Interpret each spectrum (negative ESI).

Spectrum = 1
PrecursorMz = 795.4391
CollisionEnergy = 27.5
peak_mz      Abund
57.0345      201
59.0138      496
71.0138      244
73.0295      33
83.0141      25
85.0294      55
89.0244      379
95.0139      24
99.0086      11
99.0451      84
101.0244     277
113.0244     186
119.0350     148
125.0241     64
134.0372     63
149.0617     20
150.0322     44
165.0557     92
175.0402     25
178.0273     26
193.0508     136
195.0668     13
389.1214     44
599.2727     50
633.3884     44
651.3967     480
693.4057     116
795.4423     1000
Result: Small ions: 113.0244 C5H5O3-, 101.0244 C4H5O3-, 99.0451 C5H7O2-, 89.0244 C3H5O3-, 85.0294 C4H5O2-, 83.0141 C4H3O2-, 73.0295 C3H5O2-, 71.0138 C3H3O2-, 59.0138 C2H3O2-, 57.0345 C3H5O-.

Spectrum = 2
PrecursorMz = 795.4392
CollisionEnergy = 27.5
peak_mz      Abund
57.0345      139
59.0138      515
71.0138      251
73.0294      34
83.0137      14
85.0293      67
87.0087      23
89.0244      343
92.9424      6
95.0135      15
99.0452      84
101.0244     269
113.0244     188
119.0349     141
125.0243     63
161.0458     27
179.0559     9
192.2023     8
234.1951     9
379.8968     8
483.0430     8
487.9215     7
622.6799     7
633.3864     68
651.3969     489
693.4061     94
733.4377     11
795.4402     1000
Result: Mass differences fit C6H10O5 to 633.3864. Small ions: 161.0458 C6H9O5-, 125.0243 C6H5O3-, 113.0244 C5H5O3-, 101.0244 C4H5O3-, 99.0452 C5H7O2-, 89.0244 C3H5O3-, 85.0293 C4H5O2-, 73.0294 C3H5O2-, 71.0138 C3H3O2-, 59.0138 C2H3O2-, 57.0345 C3H5O-.

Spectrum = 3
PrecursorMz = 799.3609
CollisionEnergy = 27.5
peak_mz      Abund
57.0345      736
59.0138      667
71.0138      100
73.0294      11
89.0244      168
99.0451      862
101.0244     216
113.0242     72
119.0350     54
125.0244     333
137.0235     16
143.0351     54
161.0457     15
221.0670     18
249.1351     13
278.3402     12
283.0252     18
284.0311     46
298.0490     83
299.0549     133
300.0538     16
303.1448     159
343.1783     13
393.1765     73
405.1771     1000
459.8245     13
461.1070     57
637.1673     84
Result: Small ions: 143.0351 C6H7O4-, 125.0244 C6H5O3-, 113.0242 C5H5O3-, 101.0244 C4H5O3-, 99.0451 C5H7O2-, 89.0244 C3H5O3-, 71.0138 C3H3O2-, 59.0138 C2H3O2-, 57.0345 C3H5O-.

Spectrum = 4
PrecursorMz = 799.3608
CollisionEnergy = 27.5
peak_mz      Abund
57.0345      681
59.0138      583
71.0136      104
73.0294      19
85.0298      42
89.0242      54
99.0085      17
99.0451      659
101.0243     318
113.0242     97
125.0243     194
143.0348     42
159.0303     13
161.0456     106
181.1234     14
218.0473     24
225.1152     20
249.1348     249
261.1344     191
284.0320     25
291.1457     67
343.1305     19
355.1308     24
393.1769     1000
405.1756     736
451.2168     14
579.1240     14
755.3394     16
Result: Small ions: 125.0243 C6H5O3-, 113.0242 C5H5O3-, 101.0243 C4H5O3-, 99.0451 C5H7O2-, 89.0242 C3H5O3-, 71.0136 C3H3O2-, 59.0138 C2H3O2-, 57.0345 C3H5O-.

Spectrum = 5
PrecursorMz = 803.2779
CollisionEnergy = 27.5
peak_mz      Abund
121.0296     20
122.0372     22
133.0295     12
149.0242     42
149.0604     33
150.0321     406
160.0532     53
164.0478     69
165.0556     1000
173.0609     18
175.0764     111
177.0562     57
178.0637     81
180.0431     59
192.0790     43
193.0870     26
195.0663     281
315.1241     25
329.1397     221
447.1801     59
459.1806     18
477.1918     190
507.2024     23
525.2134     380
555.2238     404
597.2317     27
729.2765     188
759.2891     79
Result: Ion C39H47O18-, likely [M-H]- of C39H48O18; structure open. Confidence 0.85.
Peak assignments: 149.0242 C8H5O3-; 150.0321 C8H6O3-•; 165.0556 C9H9O3-; 175.0764 C11H11O2-; 177.0562 C10H9O3-; 195.0663 C10H11O4-; 329.1397 C19H21O5-; 477.1918 C28H29O7-; 525.2134 C29H33O9-; 555.2238 C30H35O10-; 729.2765 C37H45O15- (C2H2O3 lost); 759.2891 C38H47O16- (CO2 lost)

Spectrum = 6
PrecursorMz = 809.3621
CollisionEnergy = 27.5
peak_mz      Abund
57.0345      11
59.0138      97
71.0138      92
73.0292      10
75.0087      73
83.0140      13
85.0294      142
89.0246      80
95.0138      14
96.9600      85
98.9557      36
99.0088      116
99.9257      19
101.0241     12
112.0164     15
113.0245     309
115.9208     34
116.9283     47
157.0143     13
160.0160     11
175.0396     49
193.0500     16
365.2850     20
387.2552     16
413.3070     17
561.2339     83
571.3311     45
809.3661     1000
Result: Small ions: 113.0245 C5H5O3-, 99.0088 C4H3O3-, 89.0246 C3H5O3-, 85.0294 C4H5O2-, 75.0087 C2H3O3-, 71.0138 C3H3O2-, 59.0138 C2H3O2-.

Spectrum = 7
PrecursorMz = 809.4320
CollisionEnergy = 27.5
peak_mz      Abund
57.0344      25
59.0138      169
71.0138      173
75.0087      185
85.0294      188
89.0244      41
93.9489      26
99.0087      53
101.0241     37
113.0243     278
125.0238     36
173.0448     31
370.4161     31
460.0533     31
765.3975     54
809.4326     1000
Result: [M-H]- of C42H66O15; a weak lead is CC1(C)CCC2(C(=O)O)CCC3(C)C(=CCC4C5(C)CCC(OC6OC(CO)C(O)C(O)C6OC6OC(C(=O)OO)C(O)C(O)C6O)C(C)(C)C5CCC43C)C2C1 or something close to it. Confidence 0.52.
Peak assignments: 57.0344 C3H5O-; 59.0138 C2H3O2-; 71.0138 C3H3O2-; 75.0087 C2H3O3-; 85.0294 C4H5O2-; 89.0244 C3H5O3-; 99.0087 C4H3O3-; 101.0241 C4H5O3-; 113.0243 C5H5O3-; 125.0238 C6H5O3-; 809.4326 C42H65O15- (precursor)

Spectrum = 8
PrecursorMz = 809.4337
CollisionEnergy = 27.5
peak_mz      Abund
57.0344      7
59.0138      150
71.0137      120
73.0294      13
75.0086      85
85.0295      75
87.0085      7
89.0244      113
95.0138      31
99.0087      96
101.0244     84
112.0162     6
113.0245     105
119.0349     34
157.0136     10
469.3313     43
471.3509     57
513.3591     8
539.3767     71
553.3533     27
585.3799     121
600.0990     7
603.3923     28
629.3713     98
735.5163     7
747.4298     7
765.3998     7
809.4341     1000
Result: [M-H]- of C42H66O15; a weak lead is CC1(C)CCC2(C(=O)O)CCC3(C)C(=CCC4C5(C)CCC(OC6OC(CO)C(O)C(O)C6OC6OC(C(=O)OO)C(O)C(O)C6O)C(C)(C)C5CCC43C)C2C1 or something close to it. Class: Prenol lipids. Confidence 0.51.
Peak assignments: 57.0344 C3H5O-; 59.0138 C2H3O2-; 71.0137 C3H3O2-; 73.0294 C3H5O2-; 75.0086 C2H3O3-; 85.0295 C4H5O2-; 87.0085 C3H3O3-; 89.0244 C3H5O3-; 95.0138 C5H3O2-; 99.0087 C4H3O3-; 101.0244 C4H5O3-; 113.0245 C5H5O3-; 119.0349 C4H7O4-; 157.0136 C6H5O5-; 513.3591 C32H49O5-; 539.3767 C34H51O5-; 553.3533 C34H49O6-; 585.3799 C35H53O7-; 603.3923 C35H55O8-; 629.3713 C36H53O9-; 809.4341 C42H65O15- (precursor)

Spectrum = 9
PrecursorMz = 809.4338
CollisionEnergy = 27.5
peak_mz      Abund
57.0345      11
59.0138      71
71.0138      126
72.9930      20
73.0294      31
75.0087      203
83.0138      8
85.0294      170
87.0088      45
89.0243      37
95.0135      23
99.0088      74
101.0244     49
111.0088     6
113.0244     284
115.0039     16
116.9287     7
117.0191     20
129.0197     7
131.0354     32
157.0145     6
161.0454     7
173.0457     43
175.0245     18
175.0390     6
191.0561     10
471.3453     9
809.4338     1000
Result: [M-H]- of C42H66O15; a weak lead is CC1(C)CCC2(C(=O)O)CCC3(C)C(=CCC4C5(C)CCC(OC6OC(CO)C(O)C(O)C6OC6OC(C(=O)OO)C(O)C(O)C6O)C(C)(C)C5CCC43C)C2C1 or something close to it. Confidence 0.52.
Peak assignments: 59.0138 C2H3O2-; 71.0138 C3H3O2-; 72.9930 C2HO3-; 73.0294 C3H5O2-; 75.0087 C2H3O3-; 85.0294 C4H5O2-; 87.0088 C3H3O3-; 89.0243 C3H5O3-; 95.0135 C5H3O2-; 99.0088 C4H3O3-; 101.0244 C4H5O3-; 113.0244 C5H5O3-; 115.0039 C4H3O4-; 117.0191 C4H5O4-; 131.0354 C5H7O4-; 173.0457 C7H9O5-; 175.0245 C6H7O6-; 809.4338 C42H65O15- (precursor)

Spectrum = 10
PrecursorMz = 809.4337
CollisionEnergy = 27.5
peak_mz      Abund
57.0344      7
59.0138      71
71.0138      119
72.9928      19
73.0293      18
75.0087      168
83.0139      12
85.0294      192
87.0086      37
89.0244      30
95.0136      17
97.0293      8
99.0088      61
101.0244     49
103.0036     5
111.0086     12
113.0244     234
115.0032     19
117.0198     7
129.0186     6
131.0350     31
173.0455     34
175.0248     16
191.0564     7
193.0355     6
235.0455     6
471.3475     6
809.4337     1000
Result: [M-H]- of C42H66O15; a weak lead is CC1(C)CCC2(C(=O)O)CCC3(C)C(=CCC4C5(C)CCC(OC6OC(CO)C(O)C(O)C6OC6OC(C(=O)OO)C(O)C(O)C6O)C(C)(C)C5CCC43C)C2C1 or something close to it. Confidence 0.52.
Peak assignments: 59.0138 C2H3O2-; 71.0138 C3H3O2-; 72.9928 C2HO3-; 73.0293 C3H5O2-; 75.0087 C2H3O3-; 83.0139 C4H3O2-; 85.0294 C4H5O2-; 87.0086 C3H3O3-; 89.0244 C3H5O3-; 95.0136 C5H3O2-; 99.0088 C4H3O3-; 101.0244 C4H5O3-; 111.0086 C5H3O3-; 113.0244 C5H5O3-; 115.0032 C4H3O4-; 131.0350 C5H7O4-; 173.0455 C7H9O5-; 175.0248 C6H7O6-; 809.4337 C42H65O15- (precursor)

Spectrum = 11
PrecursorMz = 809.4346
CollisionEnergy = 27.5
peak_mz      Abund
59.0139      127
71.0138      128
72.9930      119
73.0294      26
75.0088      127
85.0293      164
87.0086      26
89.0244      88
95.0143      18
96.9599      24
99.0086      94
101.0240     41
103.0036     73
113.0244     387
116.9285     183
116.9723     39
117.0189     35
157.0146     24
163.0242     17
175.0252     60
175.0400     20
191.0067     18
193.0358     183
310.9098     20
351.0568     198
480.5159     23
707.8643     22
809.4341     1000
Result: [M-H]- of C42H66O15; probably CC1(C)CC(O)C2(C)CCC3(C)C(=CCC4C5(C)CCC(OC6OC(C(=O)O)C(O)C(O)C6OC6OC(C(=O)O)C(O)C(O)C6O)C(C)(CO)C5CCC43C)C2C1 or a near isomer. Confidence 0.75.
Candidates for C42H66O15 [M-H]-, with the chance of each: 0.75 CC1(C)CC(O)C2(C)CCC3(C)C(=CCC4C5(C)CCC(OC6OC(C(=O)O)C(O)C(O)C6OC6OC(C(=O)O)C(O)C(O)C6O)C(C)(CO)C5CCC43C)C2C1; 0.25 something else
Peak assignments: 59.0139 C2H3O2-; 71.0138 C3H3O2-; 72.9930 C2HO3-; 73.0294 C3H5O2-; 75.0088 C2H3O3-; 85.0293 C4H5O2-; 87.0086 C3H3O3-; 89.0244 C3H5O3-; 95.0143 C5H3O2-; 99.0086 C4H3O3-; 101.0240 C4H5O3-; 103.0036 C3H3O4-; 113.0244 C5H5O3-; 117.0189 C4H5O4-; 157.0146 C6H5O5-; 163.0242 C5H7O6-; 175.0252 C6H7O6-; 175.0400 C10H7O3-; 193.0358 C6H9O7-; 351.0568 C12H15O12-; 809.4341 C42H65O15- (precursor)

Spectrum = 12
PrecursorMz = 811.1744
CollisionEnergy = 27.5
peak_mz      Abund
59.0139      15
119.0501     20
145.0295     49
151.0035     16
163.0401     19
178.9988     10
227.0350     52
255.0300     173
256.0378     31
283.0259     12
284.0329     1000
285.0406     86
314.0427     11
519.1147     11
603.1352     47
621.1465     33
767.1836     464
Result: Ion C38H35O20-, likely [M-H]- of C38H36O20; structure open. Confidence 0.82.
Peak assignments: 145.0295 C9H5O2-; 227.0350 C13H7O4-; 284.0329 C15H8O6-•; 285.0406 C15H9O6-; 603.1352 C28H27O15-; 767.1836 C37H35O18- (CO2 lost)

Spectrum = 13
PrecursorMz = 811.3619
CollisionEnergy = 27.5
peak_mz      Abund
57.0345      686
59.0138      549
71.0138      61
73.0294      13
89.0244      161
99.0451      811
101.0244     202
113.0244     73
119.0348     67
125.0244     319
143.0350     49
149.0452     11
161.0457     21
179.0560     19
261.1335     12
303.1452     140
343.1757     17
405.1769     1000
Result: The ion at 405.1769 would be the monomer if this is a proton-bound dimer. Small ions: 125.0244 C6H5O3-, 113.0244 C5H5O3-, 101.0244 C4H5O3-, 99.0451 C5H7O2-, 89.0244 C3H5O3-, 71.0138 C3H3O2-, 59.0138 C2H3O2-, 57.0345 C3H5O-.

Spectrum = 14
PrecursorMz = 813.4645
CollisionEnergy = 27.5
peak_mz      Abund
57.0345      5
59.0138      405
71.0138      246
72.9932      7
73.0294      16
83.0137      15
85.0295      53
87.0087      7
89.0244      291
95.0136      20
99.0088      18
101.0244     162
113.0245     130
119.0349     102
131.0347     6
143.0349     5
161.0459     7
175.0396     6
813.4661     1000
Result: Ion formula probably C42H69O15-. Confidence 0.65.
Peak assignments: 59.0138 C2H3O2-; 71.0138 C3H3O2-; 85.0295 C4H5O2-; 89.0244 C3H5O3-; 95.0136 C5H3O2-; 99.0088 C4H3O3-; 101.0244 C4H5O3-; 113.0245 C5H5O3-; 119.0349 C4H7O4-; 813.4661 C42H69O15- (precursor)

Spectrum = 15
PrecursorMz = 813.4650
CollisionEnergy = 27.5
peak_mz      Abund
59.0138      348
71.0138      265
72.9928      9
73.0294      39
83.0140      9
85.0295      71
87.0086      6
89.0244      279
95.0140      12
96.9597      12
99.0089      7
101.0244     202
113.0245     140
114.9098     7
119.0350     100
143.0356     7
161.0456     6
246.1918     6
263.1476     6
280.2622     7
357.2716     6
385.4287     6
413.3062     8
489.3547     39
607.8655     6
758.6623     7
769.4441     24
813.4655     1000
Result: Ion formula probably C42H69O15-. Confidence 0.65.
Peak assignments: 59.0138 C2H3O2-; 71.0138 C3H3O2-; 73.0294 C3H5O2-; 85.0295 C4H5O2-; 89.0244 C3H5O3-; 101.0244 C4H5O3-; 113.0245 C5H5O3-; 119.0350 C4H7O4-; 813.4655 C42H69O15- (precursor)

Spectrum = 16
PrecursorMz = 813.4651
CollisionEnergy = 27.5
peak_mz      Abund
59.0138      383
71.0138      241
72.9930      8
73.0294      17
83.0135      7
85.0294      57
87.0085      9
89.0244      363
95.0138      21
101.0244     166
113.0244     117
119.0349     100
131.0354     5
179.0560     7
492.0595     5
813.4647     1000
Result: Ion formula probably C42H69O15-. Confidence 0.65.
Peak assignments: 59.0138 C2H3O2-; 71.0138 C3H3O2-; 73.0294 C3H5O2-; 85.0294 C4H5O2-; 89.0244 C3H5O3-; 95.0138 C5H3O2-; 101.0244 C4H5O3-; 113.0244 C5H5O3-; 119.0349 C4H7O4-; 813.4647 C42H69O15- (precursor)

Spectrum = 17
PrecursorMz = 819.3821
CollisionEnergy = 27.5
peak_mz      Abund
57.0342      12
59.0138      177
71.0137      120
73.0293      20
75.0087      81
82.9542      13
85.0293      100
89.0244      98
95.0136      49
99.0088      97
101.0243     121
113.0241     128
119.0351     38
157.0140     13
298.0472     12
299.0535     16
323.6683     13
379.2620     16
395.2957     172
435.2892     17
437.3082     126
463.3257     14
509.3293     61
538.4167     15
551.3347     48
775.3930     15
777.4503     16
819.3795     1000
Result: Ion formula probably C42H59O16-. Confidence 0.52.
Peak assignments: 57.0342 C3H5O-; 59.0138 C2H3O2-; 71.0137 C3H3O2-; 73.0293 C3H5O2-; 75.0087 C2H3O3-; 85.0293 C4H5O2-; 89.0244 C3H5O3-; 95.0136 C5H3O2-; 99.0088 C4H3O3-; 101.0243 C4H5O3-; 113.0241 C5H5O3-; 119.0351 C4H7O4-; 157.0140 C6H5O5-; 395.2957 C27H39O2-; 437.3082 C29H41O3-; 509.3293 C32H45O5-; 775.3930 C41H59O14- (CO2 lost); 819.3795 C42H59O16- (precursor)

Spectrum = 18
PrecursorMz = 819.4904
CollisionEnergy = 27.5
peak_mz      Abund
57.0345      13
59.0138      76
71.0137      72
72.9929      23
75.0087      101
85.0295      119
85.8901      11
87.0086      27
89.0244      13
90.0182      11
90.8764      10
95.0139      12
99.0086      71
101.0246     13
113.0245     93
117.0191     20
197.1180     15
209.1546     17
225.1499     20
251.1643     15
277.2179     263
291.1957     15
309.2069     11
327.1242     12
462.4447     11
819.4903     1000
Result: Small ions: 113.0245 C5H5O3-, 99.0086 C4H3O3-, 87.0086 C3H3O3-, 85.0295 C4H5O2-, 75.0087 C2H3O3-, 72.9929 C2HO3-, 71.0137 C3H3O2-, 59.0138 C2H3O2-.

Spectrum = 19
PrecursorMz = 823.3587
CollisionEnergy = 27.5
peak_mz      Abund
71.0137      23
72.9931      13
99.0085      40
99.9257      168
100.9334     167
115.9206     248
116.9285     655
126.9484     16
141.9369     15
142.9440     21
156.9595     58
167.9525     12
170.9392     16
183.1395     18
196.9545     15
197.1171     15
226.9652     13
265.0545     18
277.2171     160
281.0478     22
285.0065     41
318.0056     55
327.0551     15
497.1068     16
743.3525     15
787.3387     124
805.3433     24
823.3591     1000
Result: Mass differences fit 2 H2O to 787.3387. Small ions: 99.0085 C4H3O3-.

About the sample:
Study organism: Astragalus membranaceus
Acquired on: Q Exactive
Data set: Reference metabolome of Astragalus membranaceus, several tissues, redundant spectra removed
